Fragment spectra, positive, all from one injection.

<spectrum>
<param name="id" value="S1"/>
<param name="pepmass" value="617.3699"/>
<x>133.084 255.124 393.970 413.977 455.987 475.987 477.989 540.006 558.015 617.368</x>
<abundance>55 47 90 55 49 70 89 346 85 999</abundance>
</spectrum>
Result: Formula: undetermined. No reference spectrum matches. Elutes at 6.9 min.

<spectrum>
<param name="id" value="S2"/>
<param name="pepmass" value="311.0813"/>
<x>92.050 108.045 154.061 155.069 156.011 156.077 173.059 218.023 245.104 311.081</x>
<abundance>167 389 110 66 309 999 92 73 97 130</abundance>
<ann>"C6H6N+" "C6H6NO+" "C6H8N3O2+" "" "C6H6NO2S+" "C6H10N3O2+" "" "C6H8N3O4S+ (loss of C6H7N)" "C12H13N4O2+ (loss of H2O2S)" "C12H15N4O4S+ precursor"</ann>
</spectrum>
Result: Likely Sulfadimethoxine, COc1cc(NS(=O)(=O)c2ccc(N)cc2)nc(OC)n1 (C12H14N4O4S, [M+H]+). Elutes at 3.9 min.
Candidates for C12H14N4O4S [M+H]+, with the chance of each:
0.79 Sulfadimethoxine, COc1cc(NS(=O)(=O)c2ccc(N)cc2)nc(OC)n1
0.09 sulphamoprine, COc1cc(OC)nc(NS(=O)(=O)c2ccc(N)cc2)n1
0.05 Sulfadoxine, COc1ncnc(NS(=O)(=O)c2ccc(N)cc2)c1OC
0.07 other

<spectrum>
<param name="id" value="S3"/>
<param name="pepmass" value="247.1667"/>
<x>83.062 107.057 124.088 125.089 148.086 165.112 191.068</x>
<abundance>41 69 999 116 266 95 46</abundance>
<ann>"" "" "C6H10N3+" "" "" "" ""</ann>
</spectrum>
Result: Best ion formula, uncertain: C12H19N6+. This spectrum alone may not be enough to confirm it. Elutes at 9.4 min.

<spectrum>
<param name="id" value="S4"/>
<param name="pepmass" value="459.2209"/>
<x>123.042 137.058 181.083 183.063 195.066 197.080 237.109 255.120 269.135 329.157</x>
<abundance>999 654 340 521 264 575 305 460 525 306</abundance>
<ann>"" "" "" "" "C10H11O4+" "" "" "" "C12H22NaO5+" "C14H26NaO7+"</ann>
</spectrum>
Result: Best ion formula, uncertain: C20H36NaO10+. This ion alone may not settle the call. Elutes at 10.1 min.

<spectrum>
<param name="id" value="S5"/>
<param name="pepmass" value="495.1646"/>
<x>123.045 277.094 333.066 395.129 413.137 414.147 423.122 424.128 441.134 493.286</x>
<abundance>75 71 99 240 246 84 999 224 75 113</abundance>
<ann>"" "C11H17O8+" "" "C26H19O4+" "" "" "C27H19O5+ (loss of H8O4)" "" "C27H21O6+ (loss of 3 H2O)" ""</ann>
</spectrum>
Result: Best ion formula, uncertain: C27H27O9+. Elutes at 3.9 min.

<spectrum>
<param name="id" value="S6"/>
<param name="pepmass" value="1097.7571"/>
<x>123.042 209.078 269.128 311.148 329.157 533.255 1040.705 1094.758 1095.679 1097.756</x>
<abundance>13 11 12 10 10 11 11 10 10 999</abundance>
<ann>"" "" "" "" "" "" "C54H95N7NaO11+ (loss of C3H7N)" "" "" "C57H102N8NaO11+ precursor"</ann>
</spectrum>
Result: Tentatively CCC(C)CC(C)CC(C)CC1NC(=O)C(C(C)C)N(C)C(=O)C(C(C)CC)OC(=O)C(C(C)(C)O)N(C)C(=O)C(CC(C)C)NC(=O)C(C(C)C)N(C)C(=O)C(C(C)CC)NC(=O)C2CCCN2C(=O)CN(C)C1=O or a related isomer (C57H102N8O11, [M+Na]+). Likely class: Peptidomimetics. This ion alone may not settle the call. Elutes at 9.0 min.

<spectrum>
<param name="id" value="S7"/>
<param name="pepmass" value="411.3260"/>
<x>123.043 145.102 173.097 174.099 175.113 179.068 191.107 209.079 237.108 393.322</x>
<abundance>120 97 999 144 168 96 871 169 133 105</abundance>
<ann>"" "C11H13+" "C12H13O+" "" "C12H15O+" "" "C12H15O2+" "" "" ""</ann>
</spectrum>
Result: Ion C28H43O2+, likely [M+H]+ of C28H42O2; structure open. Elutes at 8.4 min.
Candidates, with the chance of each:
0.13 C=C(CCC(C)C1CCC2C3=C(CCC21C)C1(C)CCC(O)CC1=CC3=O)C(C)C as [M+H]+ (in silico)
0.07 Ergosterol peroxide, CC(C)C(C)C=CC(C)C1CCC2C1(C)CCC1C23C=CC2(CC(O)CCC12C)OO3 as [M+H-H2O]+
0.80 other

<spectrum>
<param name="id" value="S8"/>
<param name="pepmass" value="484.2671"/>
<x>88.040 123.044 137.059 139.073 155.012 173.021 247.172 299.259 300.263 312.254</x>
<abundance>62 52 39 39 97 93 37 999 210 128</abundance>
<ann>"C3H6NO2+" "" "" "" "" "C3H10O6P+" "" "C18H35O3+" "" "C18H34NO3+"</ann>
</spectrum>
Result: Tentatively the lipid LPS 15:0 (C21H42NO9P, [M+H]+). Elutes at 6.0 min.

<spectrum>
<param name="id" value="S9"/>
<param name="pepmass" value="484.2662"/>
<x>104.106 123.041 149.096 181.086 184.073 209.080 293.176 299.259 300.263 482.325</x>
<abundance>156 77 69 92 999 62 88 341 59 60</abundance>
<ann>"" "" "C10H13O+" "" "C5H15NO4P+" "" "" "C18H35O3+" "" ""</ann>
</spectrum>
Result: Tentatively the lipid LPS 15:0 (C21H42NO9P, [M+H]+). Elutes at 6.1 min.

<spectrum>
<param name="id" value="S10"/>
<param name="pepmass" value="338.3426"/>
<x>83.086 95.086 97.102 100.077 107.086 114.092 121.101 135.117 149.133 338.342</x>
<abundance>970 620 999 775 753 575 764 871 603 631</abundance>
<ann>"C6H11+" "C7H11+" "C7H13+" "C5H10NO+" "C8H11+" "C6H12NO+" "C9H13+" "C10H15+" "C11H17+" "C22H44NO+ precursor"</ann>
</spectrum>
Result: Ion C22H44NO+, likely [M+H]+ of C22H43NO; structure open. Elutes at 9.7 min.

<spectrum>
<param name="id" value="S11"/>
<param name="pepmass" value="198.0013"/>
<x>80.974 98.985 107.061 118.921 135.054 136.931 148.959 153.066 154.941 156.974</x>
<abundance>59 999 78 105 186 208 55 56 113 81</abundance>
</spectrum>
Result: Likely inorganic or metal-containing ion. Elutes at 0.3 min.

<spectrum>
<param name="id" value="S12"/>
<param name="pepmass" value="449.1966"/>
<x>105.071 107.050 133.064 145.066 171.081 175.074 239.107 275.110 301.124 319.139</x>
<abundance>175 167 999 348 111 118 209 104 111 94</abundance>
<ann>"C8H9+" "C7H7O+" "C9H9O+" "C10H9O+" "C12H11O+" "" "C16H15O2+" "" "C21H17O2+" ""</ann>
</spectrum>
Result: Ion C27H29O6+, likely [M+H]+ of C27H28O6; structure open. Elutes at 4.4 min.

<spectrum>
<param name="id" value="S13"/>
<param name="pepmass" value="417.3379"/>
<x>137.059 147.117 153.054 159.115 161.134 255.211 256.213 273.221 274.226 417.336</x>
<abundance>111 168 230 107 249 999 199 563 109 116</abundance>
<ann>"" "C11H15+" "" "" "C12H17+" "C19H27+" "" "C19H29O+" "" "C27H45O3+ precursor"</ann>
</spectrum>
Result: Best ion formula, uncertain: C27H45O3+. This ion alone may not settle the call. Elutes at 8.4 min.

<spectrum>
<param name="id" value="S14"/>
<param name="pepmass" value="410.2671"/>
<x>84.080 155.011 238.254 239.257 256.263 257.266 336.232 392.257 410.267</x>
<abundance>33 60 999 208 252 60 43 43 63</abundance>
<ann>"" "C3H8O5P+" "C16H32N+" "" "" "" "C16H35NO4P+ (loss of C3H6O2)" "C19H39NO5P+ (loss of H2O)" "C19H41NO6P+ precursor"</ann>
</spectrum>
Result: Ion C19H41NO6P+, likely [M+H]+ of C19H40NO6P; structure open. This scan alone may not settle the call. Elutes at 6.0 min.

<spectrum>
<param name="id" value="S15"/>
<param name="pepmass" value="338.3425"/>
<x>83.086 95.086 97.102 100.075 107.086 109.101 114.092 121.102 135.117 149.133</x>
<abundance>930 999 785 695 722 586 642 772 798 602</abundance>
<ann>"C6H11+" "C7H11+" "C7H13+" "C5H10NO+" "C8H11+" "C8H13+" "C6H12NO+" "C9H13+" "C10H15+" "C11H17+"</ann>
</spectrum>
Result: Ion C22H44NO+, likely [M+H]+ of C22H43NO; structure open. Elutes at 10.2 min.

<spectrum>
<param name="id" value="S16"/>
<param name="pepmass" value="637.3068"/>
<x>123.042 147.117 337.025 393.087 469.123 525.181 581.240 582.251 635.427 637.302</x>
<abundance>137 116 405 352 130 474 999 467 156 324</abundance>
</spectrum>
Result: Fragments with one fitting formula: 147.117 C11H15+. Formula: undetermined. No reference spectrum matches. Elutes at 8.2 min.

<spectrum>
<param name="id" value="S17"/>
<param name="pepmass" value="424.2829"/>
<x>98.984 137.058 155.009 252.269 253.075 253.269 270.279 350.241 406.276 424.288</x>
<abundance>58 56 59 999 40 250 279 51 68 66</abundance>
<ann>"H4O4P+" "" "" "C17H34N+" "" "" "C17H36NO+" "" "" "C20H43NO6P+ precursor"</ann>
</spectrum>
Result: Best ion formula, uncertain: C20H43NO6P+. This scan alone may not settle the call. Elutes at 6.2 min.

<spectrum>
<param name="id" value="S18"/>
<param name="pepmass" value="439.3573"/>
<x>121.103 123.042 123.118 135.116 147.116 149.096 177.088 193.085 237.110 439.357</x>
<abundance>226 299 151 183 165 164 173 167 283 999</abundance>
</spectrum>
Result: Ion formula C30H47O2+; adduct and structure open. This scan alone may not settle the call. Elutes at 9.0 min.

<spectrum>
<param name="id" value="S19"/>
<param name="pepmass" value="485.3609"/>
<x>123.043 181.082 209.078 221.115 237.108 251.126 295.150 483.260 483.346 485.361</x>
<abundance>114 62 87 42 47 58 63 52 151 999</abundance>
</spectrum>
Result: Best ion formula, uncertain: C29H50NaO4+. Elutes at 9.2 min.

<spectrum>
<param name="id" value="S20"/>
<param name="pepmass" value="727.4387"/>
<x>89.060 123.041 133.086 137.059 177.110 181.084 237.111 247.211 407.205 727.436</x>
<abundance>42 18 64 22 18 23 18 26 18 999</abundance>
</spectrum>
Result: Fragments with one fitting formula: 133.086 C6H13O3+, 89.060 C4H9O2+. Often a marker: 133.086 (polyethylene glycol unit), 89.060 (polyethylene glycol unit); isomers are possible. Formula: undetermined. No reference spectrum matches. Elutes at 6.9 min.

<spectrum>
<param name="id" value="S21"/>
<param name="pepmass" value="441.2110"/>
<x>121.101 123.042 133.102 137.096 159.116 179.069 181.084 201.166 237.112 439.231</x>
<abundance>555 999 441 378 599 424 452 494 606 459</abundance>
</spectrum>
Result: Best ion formula, uncertain: C22H33O9+. This scan alone may not settle the call. Elutes at 7.6 min.

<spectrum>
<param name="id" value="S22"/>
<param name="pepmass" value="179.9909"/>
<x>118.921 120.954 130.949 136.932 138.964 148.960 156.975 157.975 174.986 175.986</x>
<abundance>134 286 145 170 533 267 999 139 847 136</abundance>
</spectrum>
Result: Likely inorganic or metal-containing ion. Elutes at 0.3 min.

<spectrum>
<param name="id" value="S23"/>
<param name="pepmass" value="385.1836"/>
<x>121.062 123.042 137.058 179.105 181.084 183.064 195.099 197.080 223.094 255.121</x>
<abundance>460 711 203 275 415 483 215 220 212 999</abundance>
<ann>"" "" "" "C9H16NaO2+" "" "" "" "" "C10H16NaO4+" ""</ann>
</spectrum>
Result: Best ion formula, uncertain: C17H30NaO8+. Elutes at 9.9 min.

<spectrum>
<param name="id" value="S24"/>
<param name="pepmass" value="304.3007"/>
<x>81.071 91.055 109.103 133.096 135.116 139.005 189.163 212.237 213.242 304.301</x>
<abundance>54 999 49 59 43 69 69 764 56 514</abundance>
<ann>"" "C7H7+" "" "" "" "" "" "C14H30N+ (loss of C7H8)" "" "C21H38N+ precursor"</ann>
</spectrum>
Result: Likely Benzododecinium, CCCCCCCCCCCC[N+](C)(C)Cc1ccccc1 or a close isomer (C21H38N, [M]+). This scan alone may not settle the call. Elutes at 6.4 min.
Candidates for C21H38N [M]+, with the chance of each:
0.90 Benzododecinium, CCCCCCCCCCCC[N+](C)(C)Cc1ccccc1
0.10 other

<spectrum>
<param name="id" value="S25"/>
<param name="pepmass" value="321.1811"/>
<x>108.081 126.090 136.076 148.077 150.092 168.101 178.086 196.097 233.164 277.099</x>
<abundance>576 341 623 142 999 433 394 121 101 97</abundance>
<ann>"C7H10N+" "" "C8H10NO+" "C9H10NO+" "C9H12NO+" "" "C10H12NO2+" "C10H14NO3+" "C14H21N2O+ (loss of C3H4O3)" ""</ann>
</spectrum>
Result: Ion C17H25N2O4+, likely [M+H]+ of C17H24N2O4; structure open. Elutes at 4.0 min.

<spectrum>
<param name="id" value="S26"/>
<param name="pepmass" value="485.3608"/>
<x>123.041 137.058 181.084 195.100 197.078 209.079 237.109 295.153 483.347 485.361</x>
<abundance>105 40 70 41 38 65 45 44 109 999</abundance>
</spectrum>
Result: Ion formula C29H50NaO4+; adduct and structure open. This ion alone may not settle the call. Elutes at 9.3 min.

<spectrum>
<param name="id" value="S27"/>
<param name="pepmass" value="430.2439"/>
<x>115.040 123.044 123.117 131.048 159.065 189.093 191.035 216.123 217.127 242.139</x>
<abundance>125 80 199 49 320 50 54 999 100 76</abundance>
<ann>"" "" "C9H15+" "" "C7H11O4+" "" "C10H7O4+" "C10H18NO4+" "" "C12H20NO4+"</ann>
</spectrum>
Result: Likely COC(=O)CCC(=O)OCCN1C(C)(C)CC(OC(=O)CCC(=O)OC)CC1(C)C (C21H35NO8, [M+H]+). Likely class: Carboxylic acids and derivatives. Elutes at 3.5 min.
Candidates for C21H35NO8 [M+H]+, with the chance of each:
0.76 COC(=O)CCC(=O)OCCN1C(C)(C)CC(OC(=O)CCC(=O)OC)CC1(C)C
0.24 other

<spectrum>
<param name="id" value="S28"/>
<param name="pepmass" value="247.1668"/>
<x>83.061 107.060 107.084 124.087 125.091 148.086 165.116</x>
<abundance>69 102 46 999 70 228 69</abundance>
<ann>"C4H7N2+" "C6H7N2+" "" "C6H10N3+" "" "C8H10N3+ (loss of C4H9N3)" ""</ann>
</spectrum>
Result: Best ion formula, uncertain: C12H19N6+. Elutes at 10.0 min.

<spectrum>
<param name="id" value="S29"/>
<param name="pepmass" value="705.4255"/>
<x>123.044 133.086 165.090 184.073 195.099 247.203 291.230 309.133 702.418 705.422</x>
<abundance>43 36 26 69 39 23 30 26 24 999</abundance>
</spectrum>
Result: Fragments with one fitting formula: 133.086 C6H13O3+. Often a marker: 133.086 (polyethylene glycol unit); isomers are possible. Formula: undetermined. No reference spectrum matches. Elutes at 6.9 min.

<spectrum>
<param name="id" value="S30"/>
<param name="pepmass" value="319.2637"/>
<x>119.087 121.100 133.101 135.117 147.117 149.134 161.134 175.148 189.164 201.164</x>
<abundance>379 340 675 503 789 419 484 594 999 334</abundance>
<ann>"C9H11+" "" "C10H13+" "C10H15+" "C11H15+" "C11H17+" "" "C13H19+" "C14H21+" "C15H21+"</ann>
</spectrum>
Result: Tentatively 3alpha-hydroxy-5alpha-pregnan-20-one, CC(=O)C1CCC2C3CCC4CC(O)CCC4(C)C3CCC12C or a related isomer (C21H34O2, [M+H]+). Likely class: Steroids and steroid derivatives. Elutes at 6.3 min.
Candidates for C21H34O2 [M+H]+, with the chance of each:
0.26 3alpha-hydroxy-5alpha-pregnan-20-one, CC(=O)C1CCC2C3CCC4CC(O)CCC4(C)C3CCC12C
0.06 CC(=O)C1CCC2C3CCC4CC(C)(O)CCC4C3CCC12C
0.04 CC(=O)C1CCC2C3CCC4(C)CC(O)CCC4C3CCC12C
0.03 CC=C1CCC2C3CCC4CC(O)CCC4(C)C3C(O)CC12C
0.61 other

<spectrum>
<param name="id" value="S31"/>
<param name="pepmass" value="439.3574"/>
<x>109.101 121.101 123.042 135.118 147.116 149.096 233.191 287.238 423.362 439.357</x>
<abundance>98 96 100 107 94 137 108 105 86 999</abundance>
<ann>"C8H13+" "C9H13+" "" "C10H15+" "C11H15+" "C10H13O+" "C16H25O+" "C20H31O+" "" "C30H47O2+ precursor"</ann>
</spectrum>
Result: Ion C30H47O2+, likely [M+H]+ of C30H46O2; structure open. Likely class: Prenol lipids. Elutes at 9.0 min.
Candidates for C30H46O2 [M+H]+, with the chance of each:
0.06 Olean-12-ene-3,11-dione, CC1(C)CCC2(C)CCC3(C)C(=CC(=O)C4C5(C)CCC(=O)C(C)(C)C5CCC43C)C2C1
0.06 CC1CCC2(C)CCC3(C)C(=CC(=O)C4C5(C)CCC(=O)C(C)(C)C5CCC43C)C2C1C
0.88 other

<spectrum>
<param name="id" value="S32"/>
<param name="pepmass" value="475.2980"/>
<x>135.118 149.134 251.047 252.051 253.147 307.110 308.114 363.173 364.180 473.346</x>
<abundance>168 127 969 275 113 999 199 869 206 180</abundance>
<ann>"C10H15+" "" "C12H12O4P+" "" "" "C16H20O4P+" "" "C20H28O4P+" "C20H29O4P+•" ""</ann>
</spectrum>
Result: Ion C28H44O4P+, likely [M+H]+ of C28H43O4P; structure open. Elutes at 8.0 min.
Candidates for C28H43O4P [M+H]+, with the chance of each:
0.36 CC(C)(C)CC(C)(C)c1ccc(OP(=O)(O)Oc2ccc(C(C)(C)CC(C)(C)C)cc2)cc1
0.17 bis(4-tert-butylphenyl) 2-ethylhexyl phosphate, CCCCC(CC)COP(=O)(Oc1ccc(C(C)(C)C)cc1)Oc1ccc(C(C)(C)C)cc1
0.08 bis(2,4-ditert-butylphenyl) hydrogen phosphate, CC(C)(C)c1ccc(OP(=O)(O)Oc2ccc(C(C)(C)C)cc2C(C)(C)C)c(C(C)(C)C)c1
0.04 bis(4-octylphenyl) hydrogen phosphate, CCCCCCCCc1ccc(OP(=O)(O)Oc2ccc(CCCCCCCC)cc2)cc1
0.04 2-hexyldecyl diphenyl phosphate, CCCCCCCCC(CCCCCC)COP(=O)(Oc1ccccc1)Oc1ccccc1
0.31 other

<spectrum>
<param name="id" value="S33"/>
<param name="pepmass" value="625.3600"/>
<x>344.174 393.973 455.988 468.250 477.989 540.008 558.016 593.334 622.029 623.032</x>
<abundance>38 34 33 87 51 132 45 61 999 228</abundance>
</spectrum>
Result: Ion formula C34H49N4O7+; adduct and structure open. This scan alone may not settle the call. Much of the strong signal is not assigned to this ion. Elutes at 4.2 min.

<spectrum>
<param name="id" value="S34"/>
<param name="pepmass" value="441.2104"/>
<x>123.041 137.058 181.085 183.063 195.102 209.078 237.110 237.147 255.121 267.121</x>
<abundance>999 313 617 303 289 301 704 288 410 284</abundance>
<ann>"" "" "" "" "" "" "" "C12H22NaO3+" "" "C12H20NaO5+"</ann>
</spectrum>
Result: Ion C20H34NaO9+, likely [M+Na]+ of C20H34O9; structure open. This scan alone may not settle the call. Elutes at 9.8 min.

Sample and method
Organism or sample type: Ceratotherium simum simum
Acquired on: maXis
Preparation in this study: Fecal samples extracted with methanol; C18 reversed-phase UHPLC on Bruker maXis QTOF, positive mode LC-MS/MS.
This injection: material: feces; extract: methanol; method: C18 UHPLC, Bruker maXis QTOF, positive mode
Project: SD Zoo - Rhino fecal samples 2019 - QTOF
